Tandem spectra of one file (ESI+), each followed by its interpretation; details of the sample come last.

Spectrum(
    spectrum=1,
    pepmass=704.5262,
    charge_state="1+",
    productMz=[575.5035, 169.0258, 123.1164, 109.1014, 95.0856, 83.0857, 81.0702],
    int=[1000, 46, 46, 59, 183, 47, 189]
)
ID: [M+NH4]+ of C38H71O8P; a weak lead is CCCCCC=CCC=CCCCCCCCC(=O)OC(COC(=O)CCCCCCCCCCCCCCC)COP(=O)(O)OC or something close to it. Confidence 0.54. tR 310 s.
Possible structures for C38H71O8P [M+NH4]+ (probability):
- CCCCCC=CCC=CCCCCCCCC(=O)OC(COC(=O)CCCCCCCCCCCCCCC)COP(=O)(O)OC (54%)
- CCCCCC=CCC=CCCCCCCCC(=O)OCC(COP(=O)(O)OC)OC(=O)CCCCCCCCCCCCCCC (in silico) (4%)
- CCCCCC=CCCCCCCCC(=O)OCC(COP(=O)(O)OC)OC(=O)CCCCCCCC=CCCCCCCCCC (3%)
- something else (39%)
Peak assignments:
- m/z 81.0702 C6H9+
- m/z 83.0857 C6H11+
- m/z 95.0856 C7H11+
- m/z 109.1014 C8H13+
- m/z 123.1164 C9H15+
- m/z 169.0258 C4H10O5P+
- m/z 575.5035 C37H67O4+

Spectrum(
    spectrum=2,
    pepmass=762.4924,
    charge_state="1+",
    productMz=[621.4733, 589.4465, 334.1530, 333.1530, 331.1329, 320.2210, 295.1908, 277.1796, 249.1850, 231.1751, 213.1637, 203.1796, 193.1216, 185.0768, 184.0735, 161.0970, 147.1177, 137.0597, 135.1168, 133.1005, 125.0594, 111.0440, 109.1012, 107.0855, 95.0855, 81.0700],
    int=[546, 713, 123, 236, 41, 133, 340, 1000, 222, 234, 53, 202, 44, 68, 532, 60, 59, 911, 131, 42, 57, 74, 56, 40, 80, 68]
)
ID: Losses from the precursor: C2H8NO4P to 621.4733. Fragments with one fitting formula: 147.1177 C11H15+, 135.1168 C10H15+, 111.0440 C6H7O2+, 109.1012 C8H13+, 95.0855 C7H11+, 81.0700 C6H9+. Formula: undetermined. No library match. tR 311 s.

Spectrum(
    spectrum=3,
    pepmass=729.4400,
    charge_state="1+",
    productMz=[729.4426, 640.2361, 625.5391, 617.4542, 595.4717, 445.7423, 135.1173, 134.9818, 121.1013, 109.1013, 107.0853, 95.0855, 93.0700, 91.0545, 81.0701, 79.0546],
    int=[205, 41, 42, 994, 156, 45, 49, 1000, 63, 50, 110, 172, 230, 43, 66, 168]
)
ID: Fragments with one fitting formula: 121.1013 C9H13+, 107.0853 C8H11+, 95.0855 C7H11+, 93.0700 C7H9+, 81.0701 C6H9+, 79.0546 C6H7+. Formula: undetermined. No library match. tR 312 s.

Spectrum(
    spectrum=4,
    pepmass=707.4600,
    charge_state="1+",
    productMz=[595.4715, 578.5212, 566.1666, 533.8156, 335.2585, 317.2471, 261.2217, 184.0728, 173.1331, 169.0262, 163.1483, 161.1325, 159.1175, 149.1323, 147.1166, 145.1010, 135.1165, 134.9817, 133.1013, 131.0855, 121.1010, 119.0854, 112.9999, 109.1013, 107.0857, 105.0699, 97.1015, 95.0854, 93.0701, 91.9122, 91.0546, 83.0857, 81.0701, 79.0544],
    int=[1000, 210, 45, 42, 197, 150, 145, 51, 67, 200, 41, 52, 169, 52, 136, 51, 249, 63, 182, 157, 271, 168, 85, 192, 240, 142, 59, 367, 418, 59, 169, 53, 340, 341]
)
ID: Fragments with one fitting formula: 173.1331 C13H17+, 161.1325 C12H17+, 159.1175 C12H15+, 149.1323 C11H17+, 147.1166 C11H15+, 145.1010 C11H13+, 135.1165 C10H15+, 133.1013 C10H13+, 131.0855 C10H11+, 121.1010 C9H13+, 119.0854 C9H11+, 109.1013 C8H13+, 107.0857 C8H11+, 105.0699 C8H9+, 97.1015 C7H13+, 95.0854 C7H11+, 93.0701 C7H9+, 91.0546 C7H7+, 83.0857 C6H11+, 81.0701 C6H9+, 79.0544 C6H7+. Formula: undetermined. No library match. tR 314 s.

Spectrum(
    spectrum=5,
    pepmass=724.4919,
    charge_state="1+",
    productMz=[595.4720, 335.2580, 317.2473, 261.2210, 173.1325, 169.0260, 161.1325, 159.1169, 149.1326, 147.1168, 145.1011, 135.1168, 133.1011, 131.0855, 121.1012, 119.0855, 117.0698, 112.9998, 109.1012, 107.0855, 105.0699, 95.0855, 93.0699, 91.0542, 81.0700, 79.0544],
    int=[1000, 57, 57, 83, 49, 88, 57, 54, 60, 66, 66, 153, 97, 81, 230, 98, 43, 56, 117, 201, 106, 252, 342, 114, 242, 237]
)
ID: Ion formula probably C40H71NO8P+. Confidence 0.86. tR 315 s.
Peak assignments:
- m/z 79.0544 C6H7+
- m/z 81.0700 C6H9+
- m/z 91.0542 C7H7+
- m/z 93.0699 C7H9+
- m/z 95.0855 C7H11+
- m/z 105.0699 C8H9+
- m/z 107.0855 C8H11+
- m/z 109.1012 C8H13+
- m/z 112.9998 CH6O4P+
- m/z 117.0698 C9H9+
- m/z 119.0855 C9H11+
- m/z 121.1012 C9H13+
- m/z 131.0855 C10H11+
- m/z 133.1011 C10H13+
- m/z 135.1168 C10H15+
- m/z 145.1011 C11H13+
- m/z 147.1168 C11H15+
- m/z 149.1326 C11H17+
- m/z 159.1169 C12H15+
- m/z 161.1325 C12H17+
- m/z 169.0260 C4H10O5P+
- m/z 173.1325 C13H17+
- m/z 261.2210 C18H29O+
- m/z 317.2473 C21H33O2+
- m/z 335.2580 C21H35O3+

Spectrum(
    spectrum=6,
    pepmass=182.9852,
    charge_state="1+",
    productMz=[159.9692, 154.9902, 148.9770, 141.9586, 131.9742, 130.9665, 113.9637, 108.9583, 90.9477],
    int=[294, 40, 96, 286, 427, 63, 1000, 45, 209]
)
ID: Probably not a sample metabolite as such: iron adduct ion, FeC5H7N2O2+. Confidence 0.91. tR 315 s.

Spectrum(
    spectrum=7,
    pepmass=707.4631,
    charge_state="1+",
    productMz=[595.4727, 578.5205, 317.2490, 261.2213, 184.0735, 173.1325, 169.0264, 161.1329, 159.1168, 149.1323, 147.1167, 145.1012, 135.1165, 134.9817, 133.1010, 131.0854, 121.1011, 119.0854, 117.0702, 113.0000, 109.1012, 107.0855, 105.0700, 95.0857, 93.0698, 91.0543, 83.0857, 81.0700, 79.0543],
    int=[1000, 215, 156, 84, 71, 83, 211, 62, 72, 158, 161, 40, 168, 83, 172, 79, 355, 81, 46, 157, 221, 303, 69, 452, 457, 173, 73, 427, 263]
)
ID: Ion formula C38H69NaO8P+; adduct and structure open. Another ion of the same compound would help confirm this. Confidence 0.93. tR 316 s.
Peak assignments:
- m/z 79.0543 C6H7+
- m/z 81.0700 C6H9+
- m/z 83.0857 C6H11+
- m/z 91.0543 C7H7+
- m/z 93.0698 C7H9+
- m/z 95.0857 C7H11+
- m/z 105.0700 C8H9+
- m/z 107.0855 C8H11+
- m/z 109.1012 C8H13+
- m/z 117.0702 C9H9+
- m/z 119.0854 C9H11+
- m/z 121.1011 C9H13+
- m/z 131.0854 C10H11+
- m/z 133.1010 C10H13+
- m/z 134.9817 CH5NaO4P+
- m/z 135.1165 C10H15+
- m/z 145.1012 C11H13+
- m/z 147.1167 C11H15+
- m/z 149.1323 C11H17+
- m/z 159.1168 C12H15+
- m/z 161.1329 C12H17+
- m/z 173.1325 C13H17+
- m/z 261.2213 C18H29O+
- m/z 317.2490 C21H33O2+

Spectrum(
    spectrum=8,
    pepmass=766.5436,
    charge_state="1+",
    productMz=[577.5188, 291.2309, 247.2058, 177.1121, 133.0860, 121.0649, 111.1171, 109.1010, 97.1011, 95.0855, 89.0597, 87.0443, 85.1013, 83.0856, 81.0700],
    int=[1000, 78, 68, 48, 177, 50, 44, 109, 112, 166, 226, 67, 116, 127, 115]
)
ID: Fragments with one fitting formula: 133.0860 C6H13O3+, 121.0649 C8H9O+, 109.1010 C8H13+, 97.1011 C7H13+, 95.0855 C7H11+, 89.0597 C4H9O2+, 87.0443 C4H7O2+, 85.1013 C6H13+, 83.0856 C6H11+, 81.0700 C6H9+. Formula: undetermined. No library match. tR 320 s.

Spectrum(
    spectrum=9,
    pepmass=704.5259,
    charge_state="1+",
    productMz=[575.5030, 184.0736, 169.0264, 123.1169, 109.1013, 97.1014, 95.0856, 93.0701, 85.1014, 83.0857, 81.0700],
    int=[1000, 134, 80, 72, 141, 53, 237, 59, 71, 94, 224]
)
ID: [M+NH4]+ of C38H71O8P; a weak lead is CCCCCC=CCC=CCCCCCCCC(=O)OC(COC(=O)CCCCCCCCCCCCCCC)COP(=O)(O)OC or something close to it. Confidence 0.55. tR 320 s.
Possible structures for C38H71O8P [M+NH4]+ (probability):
- CCCCCC=CCC=CCCCCCCCC(=O)OC(COC(=O)CCCCCCCCCCCCCCC)COP(=O)(O)OC (55%)
- CCCCCC=CCC=CCCCCCCCC(=O)OCC(COP(=O)(O)OC)OC(=O)CCCCCCCCCCCCCCC (in silico) (4%)
- CCCCCC=CCCCCCCCC(=O)OCC(COP(=O)(O)OC)OC(=O)CCCCCCCC=CCCCCCCCCC (3%)
- something else (38%)
Peak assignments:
- m/z 81.0700 C6H9+
- m/z 83.0857 C6H11+
- m/z 85.1014 C6H13+
- m/z 93.0701 C7H9+
- m/z 95.0856 C7H11+
- m/z 97.1014 C7H13+
- m/z 109.1013 C8H13+
- m/z 123.1169 C9H15+
- m/z 169.0264 C4H10O5P+
- m/z 184.0736 C5H15NO4P+
- m/z 575.5030 C37H67O4+

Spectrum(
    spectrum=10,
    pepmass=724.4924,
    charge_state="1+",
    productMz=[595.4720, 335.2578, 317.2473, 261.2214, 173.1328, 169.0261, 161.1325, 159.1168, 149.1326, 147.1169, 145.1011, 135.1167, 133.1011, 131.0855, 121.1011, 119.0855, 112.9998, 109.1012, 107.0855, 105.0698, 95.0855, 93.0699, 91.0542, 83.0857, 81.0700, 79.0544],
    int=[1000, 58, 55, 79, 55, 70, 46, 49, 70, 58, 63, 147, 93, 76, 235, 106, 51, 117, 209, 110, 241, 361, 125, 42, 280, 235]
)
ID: Ion formula probably C40H71NO8P+. Confidence 0.86. tR 321 s.
Peak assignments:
- m/z 79.0544 C6H7+
- m/z 81.0700 C6H9+
- m/z 83.0857 C6H11+
- m/z 91.0542 C7H7+
- m/z 93.0699 C7H9+
- m/z 95.0855 C7H11+
- m/z 105.0698 C8H9+
- m/z 107.0855 C8H11+
- m/z 109.1012 C8H13+
- m/z 112.9998 CH6O4P+
- m/z 119.0855 C9H11+
- m/z 121.1011 C9H13+
- m/z 131.0855 C10H11+
- m/z 133.1011 C10H13+
- m/z 135.1167 C10H15+
- m/z 145.1011 C11H13+
- m/z 147.1169 C11H15+
- m/z 149.1326 C11H17+
- m/z 159.1168 C12H15+
- m/z 161.1325 C12H17+
- m/z 169.0261 C4H10O5P+
- m/z 173.1328 C13H17+
- m/z 261.2214 C18H29O+
- m/z 317.2473 C21H33O2+
- m/z 335.2578 C21H35O3+

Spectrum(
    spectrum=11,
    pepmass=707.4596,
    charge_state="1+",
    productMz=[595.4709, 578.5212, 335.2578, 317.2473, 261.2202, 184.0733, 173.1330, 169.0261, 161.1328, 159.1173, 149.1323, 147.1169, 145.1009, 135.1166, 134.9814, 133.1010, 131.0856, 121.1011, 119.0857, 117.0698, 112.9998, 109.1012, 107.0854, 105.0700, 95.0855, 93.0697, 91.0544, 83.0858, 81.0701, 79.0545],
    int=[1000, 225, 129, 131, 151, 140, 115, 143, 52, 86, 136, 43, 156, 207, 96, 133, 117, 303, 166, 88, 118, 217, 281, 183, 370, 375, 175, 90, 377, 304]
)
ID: Fragments with one fitting formula: 173.1330 C13H17+, 161.1328 C12H17+, 159.1173 C12H15+, 149.1323 C11H17+, 145.1009 C11H13+, 135.1166 C10H15+, 133.1010 C10H13+, 131.0856 C10H11+, 121.1011 C9H13+, 119.0857 C9H11+, 117.0698 C9H9+, 109.1012 C8H13+, 107.0854 C8H11+, 105.0700 C8H9+, 95.0855 C7H11+, 93.0697 C7H9+, 91.0544 C7H7+, 83.0858 C6H11+, 81.0701 C6H9+, 79.0545 C6H7+. Formula: undetermined. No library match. tR 321 s.

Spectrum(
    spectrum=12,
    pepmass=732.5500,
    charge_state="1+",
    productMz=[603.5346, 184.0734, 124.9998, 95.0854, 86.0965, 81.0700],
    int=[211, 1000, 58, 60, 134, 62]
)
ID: Fragments with one fitting formula: 95.0854 C7H11+, 86.0965 C5H12N+, 81.0700 C6H9+. Formula: undetermined. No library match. tR 321 s.

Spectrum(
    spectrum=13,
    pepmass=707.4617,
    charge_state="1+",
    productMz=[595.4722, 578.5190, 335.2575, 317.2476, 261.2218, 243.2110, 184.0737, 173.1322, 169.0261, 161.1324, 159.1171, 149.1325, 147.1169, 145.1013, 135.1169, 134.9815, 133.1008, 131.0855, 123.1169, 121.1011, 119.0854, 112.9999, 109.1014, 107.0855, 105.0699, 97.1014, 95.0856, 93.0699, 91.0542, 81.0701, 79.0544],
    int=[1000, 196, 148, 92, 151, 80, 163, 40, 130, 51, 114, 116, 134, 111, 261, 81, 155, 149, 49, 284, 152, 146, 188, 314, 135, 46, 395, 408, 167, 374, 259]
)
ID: Ion C38H69NaO8P+, likely [M+Na]+ of C38H69O8P; structure open. Another ion of the same compound would help confirm this. Confidence 0.72. tR 322 s.
Peak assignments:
- m/z 79.0544 C6H7+
- m/z 81.0701 C6H9+
- m/z 91.0542 C7H7+
- m/z 93.0699 C7H9+
- m/z 95.0856 C7H11+
- m/z 97.1014 C7H13+
- m/z 105.0699 C8H9+
- m/z 107.0855 C8H11+
- m/z 109.1014 C8H13+
- m/z 119.0854 C9H11+
- m/z 121.1011 C9H13+
- m/z 123.1169 C9H15+
- m/z 131.0855 C10H11+
- m/z 133.1008 C10H13+
- m/z 134.9815 CH5NaO4P+
- m/z 135.1169 C10H15+
- m/z 145.1013 C11H13+
- m/z 147.1169 C11H15+
- m/z 149.1325 C11H17+
- m/z 159.1171 C12H15+
- m/z 161.1324 C12H17+
- m/z 173.1322 C13H17+
- m/z 184.0737 C9H12O4+•
- m/z 243.2110 C18H27+
- m/z 261.2218 C18H29O+
- m/z 317.2476 C21H33O2+

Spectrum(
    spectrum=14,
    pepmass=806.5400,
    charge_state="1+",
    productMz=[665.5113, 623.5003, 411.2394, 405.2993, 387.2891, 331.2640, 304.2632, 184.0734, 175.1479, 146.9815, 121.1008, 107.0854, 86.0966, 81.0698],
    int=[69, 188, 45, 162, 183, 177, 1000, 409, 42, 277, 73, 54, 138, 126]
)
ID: Fragments with one fitting formula: 121.1008 C9H13+, 107.0854 C8H11+, 86.0966 C5H12N+, 81.0698 C6H9+. Formula: undetermined. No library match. tR 322 s.

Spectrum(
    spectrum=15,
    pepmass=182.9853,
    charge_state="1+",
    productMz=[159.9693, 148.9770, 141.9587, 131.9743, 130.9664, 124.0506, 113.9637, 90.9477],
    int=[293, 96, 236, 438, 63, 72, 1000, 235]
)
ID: Likely inorganic or metal-containing ion. Confidence 0.80. tR 322 s.

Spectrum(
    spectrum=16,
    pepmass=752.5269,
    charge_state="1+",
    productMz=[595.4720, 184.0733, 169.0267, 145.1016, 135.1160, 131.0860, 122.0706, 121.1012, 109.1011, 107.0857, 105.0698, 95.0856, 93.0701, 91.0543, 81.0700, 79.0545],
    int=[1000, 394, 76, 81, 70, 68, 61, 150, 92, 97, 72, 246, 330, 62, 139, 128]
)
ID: Ion formula probably C42H75NO8P+. A better scan would help confirm this. Confidence 0.71. tR 326 s.
Peak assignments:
- m/z 79.0545 C6H7+
- m/z 81.0700 C6H9+
- m/z 91.0543 C7H7+
- m/z 93.0701 C7H9+
- m/z 95.0856 C7H11+
- m/z 105.0698 C8H9+
- m/z 107.0857 C8H11+
- m/z 109.1011 C8H13+
- m/z 121.1012 C9H13+
- m/z 131.0860 C10H11+
- m/z 135.1160 C10H15+
- m/z 145.1016 C11H13+
- m/z 169.0267 C4H10O5P+
- m/z 184.0733 C5H15NO4P+

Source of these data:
Sample origin: Cucumis melo
MS platform: Q Exactive
Time: 5 days
Material: root, end section
Dataset: bacterized roots
Tags: Bacterized melon roots
Repository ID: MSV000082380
